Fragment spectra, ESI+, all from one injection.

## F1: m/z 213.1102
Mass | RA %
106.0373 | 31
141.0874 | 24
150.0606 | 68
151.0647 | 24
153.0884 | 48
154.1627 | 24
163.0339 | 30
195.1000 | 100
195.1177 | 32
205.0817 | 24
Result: Mass differences fit C2H4O2 to 153.0884. Formula: undetermined. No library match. RT 1.9 min.

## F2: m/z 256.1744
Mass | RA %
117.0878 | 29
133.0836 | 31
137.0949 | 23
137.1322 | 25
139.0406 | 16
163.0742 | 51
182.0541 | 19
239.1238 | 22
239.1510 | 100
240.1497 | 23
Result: Fragments with one fitting formula: 137.1322 C10H17+. Formula: undetermined. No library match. RT 1.9 min.

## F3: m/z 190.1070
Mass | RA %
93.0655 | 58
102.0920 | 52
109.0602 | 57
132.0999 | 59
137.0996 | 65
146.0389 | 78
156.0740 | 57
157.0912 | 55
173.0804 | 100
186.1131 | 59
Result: Tentative composition C8H16NO4+. Some main peaks are unassigned, so the spectrum may be mixed. RT 1.2 min.

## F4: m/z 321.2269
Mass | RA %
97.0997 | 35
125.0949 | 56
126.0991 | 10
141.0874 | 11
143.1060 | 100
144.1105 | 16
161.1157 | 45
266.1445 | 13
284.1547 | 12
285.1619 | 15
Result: Tentative composition C16H33O6+. RT 2.8 min.
Fragment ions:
- 125.0949 C8H13O+ (loss of C8H20O5)
- 143.1060 C8H15O2+ (loss of C8H18O4)
- 161.1157 C8H17O3+ (loss of C8H16O3)

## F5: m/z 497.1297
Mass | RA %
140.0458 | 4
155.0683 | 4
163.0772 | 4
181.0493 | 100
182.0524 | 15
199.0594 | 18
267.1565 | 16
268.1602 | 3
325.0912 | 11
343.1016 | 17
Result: Likely formula C22H24O13 ([M+H]+, ion C22H25O13+). RT 3.0 min.
Possible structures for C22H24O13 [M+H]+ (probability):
- 24% COc1cc(C(=O)OCC2OC(Oc3ccc(O)c(C(=O)O)c3)C(O)C(O)C2O)cc(OC)c1O
- 76% not listed
Fragment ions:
- 181.0493 C9H9O4+
- 199.0594 C9H11O5+
- 325.0912 C15H17O8+ (loss of C7H8O5)
- 343.1016 C15H19O9+ (loss of C7H6O4)

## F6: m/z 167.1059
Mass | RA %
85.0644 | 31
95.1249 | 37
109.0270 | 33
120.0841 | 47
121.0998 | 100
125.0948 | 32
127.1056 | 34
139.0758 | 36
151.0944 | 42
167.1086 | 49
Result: Tentative composition C10H15O2+. This scan alone may not settle the call. RT 1.7 min.

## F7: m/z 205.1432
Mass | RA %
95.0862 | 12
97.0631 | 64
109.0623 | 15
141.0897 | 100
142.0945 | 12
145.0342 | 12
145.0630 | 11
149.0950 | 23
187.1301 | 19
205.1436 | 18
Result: The ion is C10H21O4+. RT 2.8 min.

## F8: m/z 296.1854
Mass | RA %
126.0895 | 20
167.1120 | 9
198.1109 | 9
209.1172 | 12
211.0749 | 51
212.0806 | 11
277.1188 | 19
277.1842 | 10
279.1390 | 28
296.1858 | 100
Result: Tentative composition C16H26NO4+. Some main peaks are unassigned, so the spectrum may be mixed. RT 2.8 min.

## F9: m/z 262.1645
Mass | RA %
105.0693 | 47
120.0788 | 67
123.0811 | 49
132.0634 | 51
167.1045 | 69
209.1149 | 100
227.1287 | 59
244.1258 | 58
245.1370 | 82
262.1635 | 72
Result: Tentative composition C12H24NO5+. This scan alone may not settle the call. Some main peaks are unassigned, so the spectrum may be mixed. RT 2.3 min.

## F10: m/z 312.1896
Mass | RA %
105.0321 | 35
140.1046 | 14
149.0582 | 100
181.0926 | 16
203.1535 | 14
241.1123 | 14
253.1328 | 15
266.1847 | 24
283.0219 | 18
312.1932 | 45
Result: Formula: undetermined. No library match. RT 1.7 min.

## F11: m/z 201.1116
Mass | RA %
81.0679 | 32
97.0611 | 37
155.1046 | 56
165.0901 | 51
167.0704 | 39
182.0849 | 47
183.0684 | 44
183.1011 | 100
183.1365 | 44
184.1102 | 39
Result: Tentative composition C10H17O4+. Some main peaks are unassigned, so the spectrum may be mixed. RT 2.1 min.

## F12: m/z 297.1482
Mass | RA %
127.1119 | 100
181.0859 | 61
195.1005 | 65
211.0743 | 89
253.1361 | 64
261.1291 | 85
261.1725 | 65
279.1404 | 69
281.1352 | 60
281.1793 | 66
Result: Tentative composition C19H21O3+. Some main peaks are unassigned, so the spectrum may be mixed. RT 2.8 min.

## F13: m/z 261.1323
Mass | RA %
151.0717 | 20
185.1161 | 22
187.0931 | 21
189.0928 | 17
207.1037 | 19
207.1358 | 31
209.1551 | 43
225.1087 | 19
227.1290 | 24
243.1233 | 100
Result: Tentative composition C12H21O6+. This scan alone may not settle the call. Some main peaks are unassigned, so the spectrum may be mixed. RT 2.5 min.

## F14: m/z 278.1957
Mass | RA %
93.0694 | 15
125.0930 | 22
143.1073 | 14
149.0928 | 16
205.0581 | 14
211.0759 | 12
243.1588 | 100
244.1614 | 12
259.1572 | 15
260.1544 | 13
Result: Tentative composition C13H28NO5+. This ion alone may not settle the call. RT 2.9 min.

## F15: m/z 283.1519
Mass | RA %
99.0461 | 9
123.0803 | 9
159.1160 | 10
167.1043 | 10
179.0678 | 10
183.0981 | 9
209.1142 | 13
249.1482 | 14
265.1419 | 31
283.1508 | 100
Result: Fragments with one fitting formula: 159.1160 C12H15+. Formula: undetermined. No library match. RT 2.4 min.

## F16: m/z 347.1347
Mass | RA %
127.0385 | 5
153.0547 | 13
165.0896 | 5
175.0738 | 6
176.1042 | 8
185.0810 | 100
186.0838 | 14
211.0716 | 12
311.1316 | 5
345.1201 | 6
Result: Likely formula C15H22O9 ([M+H]+, ion C15H23O9+). RT 2.2 min.
Fragment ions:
- 127.0385 C6H7O3+
- 153.0547 C8H9O3+ (loss of C7H14O6)
- 165.0896 C10H13O2+ (loss of C5H10O7)
- 175.0738 C11H11O2+ (loss of C4H12O7)
- 185.0810 C9H13O4+ (loss of C6H10O5)

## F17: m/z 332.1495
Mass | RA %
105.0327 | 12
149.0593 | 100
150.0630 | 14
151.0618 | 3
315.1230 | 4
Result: [M+NH4]+ of C18H18O5; probably Diethylene glycol dibenzoate, O=C(OCCOCCOC(=O)c1ccccc1)c1ccccc1 or a near isomer. RT 1.4 min.
Possible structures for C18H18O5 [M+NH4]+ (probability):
- 47% Diethylene glycol dibenzoate, O=C(OCCOCCOC(=O)c1ccccc1)c1ccccc1
- 53% not listed
Fragment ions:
- 105.0327 C7H5O+
- 149.0593 C9H9O2+ (loss of C9H13NO3)

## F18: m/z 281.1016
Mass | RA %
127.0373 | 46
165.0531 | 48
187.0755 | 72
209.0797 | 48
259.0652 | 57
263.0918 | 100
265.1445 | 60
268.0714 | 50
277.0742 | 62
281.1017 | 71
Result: Tentative composition C14H17O6+. This scan alone may not settle the call. Some main peaks are unassigned, so the spectrum may be mixed. RT 2.3 min.

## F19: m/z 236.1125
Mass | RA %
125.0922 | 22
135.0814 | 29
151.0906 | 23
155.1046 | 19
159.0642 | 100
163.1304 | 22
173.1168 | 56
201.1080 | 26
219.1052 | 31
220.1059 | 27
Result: Tentative composition C9H18NO6+. This scan alone may not settle the call. Some main peaks are unassigned, so the spectrum may be mixed. RT 2.9 min.

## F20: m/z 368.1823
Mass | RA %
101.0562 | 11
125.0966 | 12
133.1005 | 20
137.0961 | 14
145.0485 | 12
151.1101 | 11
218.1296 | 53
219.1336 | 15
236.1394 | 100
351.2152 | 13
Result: Mass differences fit C5H8O4 to 236.1394. Fragments with one fitting formula: 137.0961 C9H13O+, 133.1005 C10H13+. Formula: undetermined. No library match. RT 2.9 min.

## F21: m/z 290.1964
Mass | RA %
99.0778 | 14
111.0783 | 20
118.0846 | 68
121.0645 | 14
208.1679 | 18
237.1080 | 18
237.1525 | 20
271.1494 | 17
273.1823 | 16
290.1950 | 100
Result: Tentative composition C14H28NO5+. This scan alone may not settle the call. RT 2.8 min.

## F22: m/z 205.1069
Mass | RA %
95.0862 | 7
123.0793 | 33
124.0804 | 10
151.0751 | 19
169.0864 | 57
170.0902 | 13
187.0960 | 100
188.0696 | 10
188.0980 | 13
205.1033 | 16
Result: Tentative composition C9H17O5+. This scan alone may not settle the call. RT 2.0 min.
Fragment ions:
- 95.0862 C7H11+ (loss of C2H6O5)
- 123.0793 C8H11O+ (loss of CH6O4)
- 151.0751 C9H11O2+ (loss of 3 H2O)
- 187.0960 C9H15O4+ (loss of H2O)

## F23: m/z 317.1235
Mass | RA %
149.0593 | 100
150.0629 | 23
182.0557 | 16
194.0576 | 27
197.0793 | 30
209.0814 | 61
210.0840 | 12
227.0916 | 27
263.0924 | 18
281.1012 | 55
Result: Likely formula C14H20O8 ([M+H]+, ion C14H21O8+). RT 2.4 min.
Fragment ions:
- 149.0593 C9H9O2+ (loss of C5H12O6)
- 182.0557 C9H10O4+•
- 194.0576 C10H10O4+•
- 197.0793 C10H13O4+ (loss of C4H8O4)
- 227.0916 C11H15O5+ (loss of C3H6O3)
- 281.1012 C14H17O6+ (loss of 2 H2O)

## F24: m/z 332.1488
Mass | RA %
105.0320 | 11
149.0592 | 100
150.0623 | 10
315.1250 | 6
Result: [M+NH4]+ of C18H18O5; probably Diethylene glycol dibenzoate, O=C(OCCOCCOC(=O)c1ccccc1)c1ccccc1 or a near isomer. RT 2.0 min.
Possible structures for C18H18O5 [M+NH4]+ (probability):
- 47% Diethylene glycol dibenzoate, O=C(OCCOCCOC(=O)c1ccccc1)c1ccccc1
- 53% not listed
Fragment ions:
- 149.0592 C9H9O2+ (loss of C9H13NO3)

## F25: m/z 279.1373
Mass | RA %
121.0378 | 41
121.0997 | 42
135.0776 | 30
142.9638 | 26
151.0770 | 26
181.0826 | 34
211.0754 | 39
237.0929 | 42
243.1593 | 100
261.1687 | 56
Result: Mass differences fit HCl to 243.1593. Formula: undetermined. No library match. RT 2.8 min.

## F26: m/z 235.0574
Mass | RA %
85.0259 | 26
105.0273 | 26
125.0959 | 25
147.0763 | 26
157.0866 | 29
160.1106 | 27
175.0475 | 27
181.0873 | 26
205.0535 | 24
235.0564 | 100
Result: The ion is C10H12NaO5+. This ion alone may not settle the call. Some main peaks are unassigned, so the spectrum may be mixed. RT 1.3 min.

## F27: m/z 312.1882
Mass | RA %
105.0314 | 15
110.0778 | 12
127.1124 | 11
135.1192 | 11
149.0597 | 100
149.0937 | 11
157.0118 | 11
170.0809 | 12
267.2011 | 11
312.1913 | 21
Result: Formula: undetermined. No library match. RT 1.3 min.

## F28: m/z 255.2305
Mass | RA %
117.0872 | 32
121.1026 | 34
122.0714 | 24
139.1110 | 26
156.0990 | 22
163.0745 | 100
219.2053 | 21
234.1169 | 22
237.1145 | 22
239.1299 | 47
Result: Tentative composition C16H31O2+. This scan alone may not settle the call. Some main peaks are unassigned, so the spectrum may be mixed. RT 1.4 min.

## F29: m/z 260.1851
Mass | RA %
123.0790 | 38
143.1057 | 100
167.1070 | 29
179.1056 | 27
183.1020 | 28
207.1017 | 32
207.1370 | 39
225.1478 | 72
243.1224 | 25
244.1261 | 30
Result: Tentative composition C13H26NO4+. RT 2.9 min.

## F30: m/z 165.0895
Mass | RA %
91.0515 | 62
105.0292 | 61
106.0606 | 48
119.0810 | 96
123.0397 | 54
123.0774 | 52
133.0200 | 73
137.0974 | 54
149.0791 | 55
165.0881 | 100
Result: Mass differences fit C2H2O to 123.0774. Formula: undetermined. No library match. RT 1.7 min.

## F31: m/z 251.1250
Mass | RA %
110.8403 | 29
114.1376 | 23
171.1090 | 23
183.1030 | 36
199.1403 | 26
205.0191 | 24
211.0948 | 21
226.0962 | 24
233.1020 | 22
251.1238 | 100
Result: Tentative composition C12H20NaO4+. This ion alone may not settle the call. RT 1.9 min.

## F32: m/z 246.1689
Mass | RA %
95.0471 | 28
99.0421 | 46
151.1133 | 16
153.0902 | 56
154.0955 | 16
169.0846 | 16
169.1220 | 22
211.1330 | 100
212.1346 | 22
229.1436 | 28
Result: The ion is C12H24NO4+. This scan alone may not settle the call. RT 2.2 min.
Fragment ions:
- 153.0902 C9H13O2+ (loss of C3H11NO2)
- 169.0846 C9H13O3+ (loss of C3H11NO)
- 169.1220 C10H17O2+ (loss of C2H7NO2)
- 211.1330 C12H19O3+ (loss of H2O + NH3)
- 229.1436 C12H21O4+ (loss of NH3)

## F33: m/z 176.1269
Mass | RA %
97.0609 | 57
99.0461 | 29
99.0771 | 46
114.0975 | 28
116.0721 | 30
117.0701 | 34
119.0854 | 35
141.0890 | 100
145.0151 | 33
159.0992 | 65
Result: Mass differences fit NH3 to 159.0992, H2O + NH3 to 141.0890. Formula: undetermined. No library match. RT 1.3 min.

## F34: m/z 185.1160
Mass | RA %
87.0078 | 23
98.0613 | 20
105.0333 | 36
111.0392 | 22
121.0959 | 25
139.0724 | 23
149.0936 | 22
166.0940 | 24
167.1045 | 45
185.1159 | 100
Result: Mass differences fit H2O to 167.1045, 2 H2O to 149.0936, C2H6O to 139.0724. Fragments with one fitting formula: 87.0078 C3H3O3+. Formula: undetermined. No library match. RT 3.0 min.

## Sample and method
Organism or sample type: Homo sapiens
Instrument: maXis
Preparation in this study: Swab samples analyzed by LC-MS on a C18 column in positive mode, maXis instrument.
Method: C18 column, positive mode, maXis
Material: skin swab, ear
Study: Surferbiome London
Keywords: surferbiome, american gut
MassIVE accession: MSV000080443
